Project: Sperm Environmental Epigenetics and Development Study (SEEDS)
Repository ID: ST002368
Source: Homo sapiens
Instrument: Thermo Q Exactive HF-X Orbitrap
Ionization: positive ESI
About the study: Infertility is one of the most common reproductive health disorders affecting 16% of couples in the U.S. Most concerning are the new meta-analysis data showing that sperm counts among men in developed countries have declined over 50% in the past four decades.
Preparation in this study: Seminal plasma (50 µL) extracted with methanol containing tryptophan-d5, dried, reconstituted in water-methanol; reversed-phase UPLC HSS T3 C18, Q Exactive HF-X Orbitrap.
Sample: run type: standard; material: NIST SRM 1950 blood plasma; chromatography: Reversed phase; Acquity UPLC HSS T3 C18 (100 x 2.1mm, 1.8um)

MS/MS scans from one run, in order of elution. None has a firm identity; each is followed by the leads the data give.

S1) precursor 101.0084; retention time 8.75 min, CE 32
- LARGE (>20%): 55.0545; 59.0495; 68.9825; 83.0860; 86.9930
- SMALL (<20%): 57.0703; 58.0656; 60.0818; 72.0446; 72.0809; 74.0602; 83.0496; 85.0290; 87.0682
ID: Losses from the precursor: CH4O to 68.9825. Formula: undetermined. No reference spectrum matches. The spectrum may be mixed.

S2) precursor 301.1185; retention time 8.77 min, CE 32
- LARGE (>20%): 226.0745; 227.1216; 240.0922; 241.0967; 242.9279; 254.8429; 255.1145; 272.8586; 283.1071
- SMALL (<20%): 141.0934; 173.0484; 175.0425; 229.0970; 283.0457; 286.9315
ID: Ion formula probably C16H17N2O4+. This spectrum alone may not be enough to confirm it. The spectrum may be mixed.

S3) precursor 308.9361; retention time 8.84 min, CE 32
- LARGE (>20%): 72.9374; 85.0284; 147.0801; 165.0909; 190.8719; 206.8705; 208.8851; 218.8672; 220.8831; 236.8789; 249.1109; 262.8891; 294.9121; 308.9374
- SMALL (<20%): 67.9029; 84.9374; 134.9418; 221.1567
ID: Likely inorganic or metal-containing ion. The spectrum may be mixed.

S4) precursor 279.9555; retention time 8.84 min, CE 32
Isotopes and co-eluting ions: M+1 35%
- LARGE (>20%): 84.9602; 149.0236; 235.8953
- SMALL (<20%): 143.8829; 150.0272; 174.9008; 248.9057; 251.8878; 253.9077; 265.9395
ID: Likely inorganic or metal-containing ion.

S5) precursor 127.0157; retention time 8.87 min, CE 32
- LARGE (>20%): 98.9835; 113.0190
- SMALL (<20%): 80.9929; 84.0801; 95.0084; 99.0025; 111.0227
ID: Ion formula probably C2H8O4P+. This spectrum alone may not be enough to confirm it. Much of the strong signal is not assigned to this ion. The spectrum may be mixed.

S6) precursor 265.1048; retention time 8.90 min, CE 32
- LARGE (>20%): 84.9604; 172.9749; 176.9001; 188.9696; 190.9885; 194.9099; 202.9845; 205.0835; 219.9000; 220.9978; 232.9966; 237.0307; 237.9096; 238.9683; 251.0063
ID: Ion formula probably C12H18NaO5+. Another ion of the same compound would help confirm this. Much of the strong signal is not assigned to this ion. The spectrum may be mixed.

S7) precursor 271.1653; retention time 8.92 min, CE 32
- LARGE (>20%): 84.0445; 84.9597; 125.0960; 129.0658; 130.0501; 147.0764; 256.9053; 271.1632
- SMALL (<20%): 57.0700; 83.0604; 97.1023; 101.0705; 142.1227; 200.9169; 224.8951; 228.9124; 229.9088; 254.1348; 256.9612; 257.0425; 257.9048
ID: Low-mass fragments fit 147.0764 C5H11N2O3+, 142.1227 C8H16NO+, 130.0501 C5H8NO3+, 129.0658 C5H9N2O2+, 125.0960 C8H13O+, 101.0705 C4H9N2O+, 84.0445 C4H6NO+, 83.0604 C4H7N2+, 57.0700 C4H9+. Often a marker: 84.0445 (glutamate or glutamine fragment); isomers are possible. Formula: undetermined. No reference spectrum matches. The spectrum may be mixed.

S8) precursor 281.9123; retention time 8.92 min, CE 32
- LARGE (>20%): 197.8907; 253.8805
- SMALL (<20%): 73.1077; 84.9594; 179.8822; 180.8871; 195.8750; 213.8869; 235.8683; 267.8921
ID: Likely inorganic or metal-containing ion.
